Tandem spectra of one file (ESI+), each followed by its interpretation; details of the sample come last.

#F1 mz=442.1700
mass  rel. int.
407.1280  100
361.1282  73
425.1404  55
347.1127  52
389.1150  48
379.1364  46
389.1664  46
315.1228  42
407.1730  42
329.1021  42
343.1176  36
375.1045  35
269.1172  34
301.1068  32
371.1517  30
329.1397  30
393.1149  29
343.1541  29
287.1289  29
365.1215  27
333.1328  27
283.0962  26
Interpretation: Assigned ions: 361.1282 C19H21O7+, 347.1127 C18H19O7+, 329.1021 C18H17O6+, 315.1228 C18H19O5+. C20H28NO10+; most likely C20H24O10 as [M+NH4]+. No structure assigned. Estimated probability 0.95. Retention 4.6 min.

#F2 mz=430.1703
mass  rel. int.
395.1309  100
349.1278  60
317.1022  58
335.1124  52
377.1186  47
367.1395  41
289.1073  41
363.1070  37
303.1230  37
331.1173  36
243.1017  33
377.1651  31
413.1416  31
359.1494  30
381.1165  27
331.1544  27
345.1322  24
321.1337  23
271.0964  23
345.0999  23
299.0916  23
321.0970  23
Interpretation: Peaks explained: 349.1278 C18H21O7+, 317.1022 C17H17O6+. C19H28NO10+; most likely C19H24O10 as [M+NH4]+. No structure assigned. Estimated probability 0.98. Retention 4.6 min.

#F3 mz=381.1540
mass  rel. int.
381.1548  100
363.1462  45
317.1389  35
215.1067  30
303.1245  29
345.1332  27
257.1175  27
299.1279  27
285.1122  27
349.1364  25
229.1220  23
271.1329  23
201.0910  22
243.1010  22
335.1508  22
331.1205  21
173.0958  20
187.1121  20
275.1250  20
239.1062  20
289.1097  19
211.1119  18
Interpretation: Losses from the precursor: 2 H2O to 345.1332, CH2O2 + H2O to 317.1389, C6H12O6 to 201.0910. Assigned ions: 345.1332 C19H21O6+, 317.1389 C18H21O5+, 257.1175 C16H17O3+, 215.1067 C14H15O2+. C19H25O8+; most likely C19H24O8 as [M+H]+. No structure assigned. Estimated probability 0.90. Retention 4.7 min.

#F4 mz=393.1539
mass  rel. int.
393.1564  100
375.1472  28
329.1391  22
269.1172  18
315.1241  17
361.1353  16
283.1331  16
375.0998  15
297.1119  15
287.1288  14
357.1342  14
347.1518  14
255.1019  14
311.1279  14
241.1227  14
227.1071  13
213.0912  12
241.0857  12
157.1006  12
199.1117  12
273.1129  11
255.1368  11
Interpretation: Losses from the precursor: 2 H2O to 357.1342, CH2O2 + H2O to 329.1391, C6H12O6 to 213.0912. Assigned ions: 329.1391 C19H21O5+, 269.1172 C17H17O3+. C20H25O8+; most likely C20H24O8 as [M+H]+. No structure assigned. Estimated probability 0.89. Retention 4.7 min.

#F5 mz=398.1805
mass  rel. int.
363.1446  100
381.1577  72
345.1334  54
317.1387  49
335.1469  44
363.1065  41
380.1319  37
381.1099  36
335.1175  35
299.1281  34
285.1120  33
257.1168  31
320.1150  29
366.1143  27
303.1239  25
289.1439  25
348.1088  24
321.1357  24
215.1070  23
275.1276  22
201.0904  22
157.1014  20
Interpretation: Losses from the precursor: H2O + NH3 to 363.1446. Assigned ions: 363.1446 C19H23O7+, 345.1334 C19H21O6+, 317.1387 C18H21O5+, 299.1281 C18H19O4+, 285.1120 C17H17O4+, 257.1168 C16H17O3+. Ion formula C19H28NO8+; adduct and structure open. Retention 4.6 min.

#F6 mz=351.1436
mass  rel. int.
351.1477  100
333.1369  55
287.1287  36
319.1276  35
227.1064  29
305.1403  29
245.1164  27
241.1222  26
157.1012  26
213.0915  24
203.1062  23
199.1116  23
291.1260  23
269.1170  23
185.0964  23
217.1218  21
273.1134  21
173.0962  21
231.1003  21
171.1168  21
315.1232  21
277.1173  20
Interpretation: Losses from the precursor: 2 H2O to 315.1232, CH2O2 + H2O to 287.1287. By mass alone: 171.1168 C13H15+, 157.1012 C12H13+. No confident formula. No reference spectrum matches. Retention 4.7 min.

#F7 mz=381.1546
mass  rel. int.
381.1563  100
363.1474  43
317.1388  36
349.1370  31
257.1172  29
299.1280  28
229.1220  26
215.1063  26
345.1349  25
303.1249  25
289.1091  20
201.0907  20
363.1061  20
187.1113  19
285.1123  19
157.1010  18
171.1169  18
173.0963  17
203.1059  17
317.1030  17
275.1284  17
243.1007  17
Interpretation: Losses from the precursor: CH2O2 + H2O to 317.1388, C6H12O6 to 201.0907. Peaks explained: 317.1388 C18H21O5+, 299.1280 C18H19O4+, 257.1172 C16H17O3+, 229.1220 C15H17O2+, 215.1063 C14H15O2+, 201.0907 C13H13O2+. C19H25O8+; most likely C19H24O8 as [M+H]+. No structure assigned. Estimated probability 0.88. Retention 4.6 min.

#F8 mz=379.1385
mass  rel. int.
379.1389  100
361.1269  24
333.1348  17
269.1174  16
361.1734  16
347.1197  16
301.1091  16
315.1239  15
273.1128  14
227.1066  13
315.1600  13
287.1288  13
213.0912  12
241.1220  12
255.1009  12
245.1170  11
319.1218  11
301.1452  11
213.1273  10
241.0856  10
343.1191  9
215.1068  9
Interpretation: Fragments: 273.1128 C16H17O4+, 269.1174 C17H17O3+, 227.1066 C15H15O2+, 213.0912 C14H13O2+. Ion formula C19H23O8+; adduct and structure open. Estimated probability 0.99. Retention 4.6 min.

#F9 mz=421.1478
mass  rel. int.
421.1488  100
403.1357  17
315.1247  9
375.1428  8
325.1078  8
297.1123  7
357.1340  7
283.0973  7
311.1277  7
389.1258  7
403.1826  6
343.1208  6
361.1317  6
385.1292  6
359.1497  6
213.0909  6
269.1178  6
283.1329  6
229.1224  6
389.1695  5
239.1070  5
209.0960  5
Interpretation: Losses from the precursor: CH2O2 to 375.1428. Tentative composition C21H25O9+. This scan alone may not settle the call. Estimated probability 0.87. Retention 4.7 min.

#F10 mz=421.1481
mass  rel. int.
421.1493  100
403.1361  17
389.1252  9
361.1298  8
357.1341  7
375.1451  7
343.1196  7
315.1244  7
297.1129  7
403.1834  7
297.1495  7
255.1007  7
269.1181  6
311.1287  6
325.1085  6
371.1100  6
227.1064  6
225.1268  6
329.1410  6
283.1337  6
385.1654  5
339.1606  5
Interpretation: Ion formula C21H25O9+; adduct and structure open. This scan alone may not settle the call. Estimated probability 0.94. Retention 4.8 min.

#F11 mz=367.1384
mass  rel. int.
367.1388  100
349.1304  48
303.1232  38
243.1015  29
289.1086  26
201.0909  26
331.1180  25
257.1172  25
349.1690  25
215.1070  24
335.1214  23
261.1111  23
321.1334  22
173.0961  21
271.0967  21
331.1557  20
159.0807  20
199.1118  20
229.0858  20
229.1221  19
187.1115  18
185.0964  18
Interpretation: Losses from the precursor: 2 H2O to 331.1180, CH2O2 to 321.1334, CH2O2 + H2O to 303.1232. Fragment formulas: 303.1232 C17H19O5+, 243.1015 C15H15O3+, 201.0909 C13H13O2+. C18H23O8+; most likely C18H22O8 as [M+H]+. No structure assigned. Estimated probability 0.94. Retention 4.7 min.

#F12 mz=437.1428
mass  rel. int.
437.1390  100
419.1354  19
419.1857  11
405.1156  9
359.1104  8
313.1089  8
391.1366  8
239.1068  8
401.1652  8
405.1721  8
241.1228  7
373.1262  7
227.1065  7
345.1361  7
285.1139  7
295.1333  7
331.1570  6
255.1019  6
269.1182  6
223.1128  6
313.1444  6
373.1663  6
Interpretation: Losses from the precursor: CH2O2 to 391.1366, CH2O2 + H2O to 373.1262. No confident formula. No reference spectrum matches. Retention 4.6 min.

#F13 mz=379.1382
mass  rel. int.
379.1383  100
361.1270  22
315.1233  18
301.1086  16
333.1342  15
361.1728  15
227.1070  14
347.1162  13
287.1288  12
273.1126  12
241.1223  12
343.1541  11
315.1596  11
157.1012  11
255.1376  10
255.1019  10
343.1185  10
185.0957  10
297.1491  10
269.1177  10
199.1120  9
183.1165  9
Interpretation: Losses from the precursor: H2O to 361.1270, 2 H2O to 343.1185, CH2O2 + H2O to 315.1233. Fragment formulas: 333.1342 C18H21O6+, 315.1233 C18H19O5+, 227.1070 C15H15O2+. Ion formula C19H23O8+; adduct and structure open. Estimated probability 0.98. Retention 4.7 min.

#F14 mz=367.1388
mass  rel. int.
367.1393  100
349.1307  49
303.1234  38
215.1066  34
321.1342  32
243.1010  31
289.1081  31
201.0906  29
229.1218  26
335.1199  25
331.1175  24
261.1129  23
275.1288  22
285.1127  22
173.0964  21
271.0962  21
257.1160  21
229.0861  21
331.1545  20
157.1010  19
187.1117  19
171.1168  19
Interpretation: Losses from the precursor: 2 H2O to 331.1175, CH2O2 to 321.1342, CH2O2 + H2O to 303.1234. Assigned ions: 303.1234 C17H19O5+, 215.1066 C14H15O2+. C18H23O8+; most likely C18H22O8 as [M+H]+. No structure assigned. Estimated probability 0.95. Retention 4.6 min.

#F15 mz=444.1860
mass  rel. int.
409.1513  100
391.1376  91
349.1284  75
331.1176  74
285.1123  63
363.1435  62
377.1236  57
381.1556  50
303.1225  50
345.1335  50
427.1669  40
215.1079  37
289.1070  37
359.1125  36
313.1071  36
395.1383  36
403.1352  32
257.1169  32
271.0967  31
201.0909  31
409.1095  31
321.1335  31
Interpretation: Fragment formulas: 391.1376 C20H23O8+, 377.1236 C19H21O8+, 363.1435 C19H23O7+, 349.1284 C18H21O7+, 331.1176 C18H19O6+, 285.1123 C17H17O4+. Ion formula C20H30NO10+; adduct and structure open. Estimated probability 1.00. Retention 4.7 min.

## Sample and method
Source given for the study: environmental samples
Mass spectrometer: Q Exactive
Material: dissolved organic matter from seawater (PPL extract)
Extract: solid phase extraction (PPL), methanol
Method: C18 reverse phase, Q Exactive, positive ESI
Setting: Station M
Title: Lab ETNP 2017 and 2018
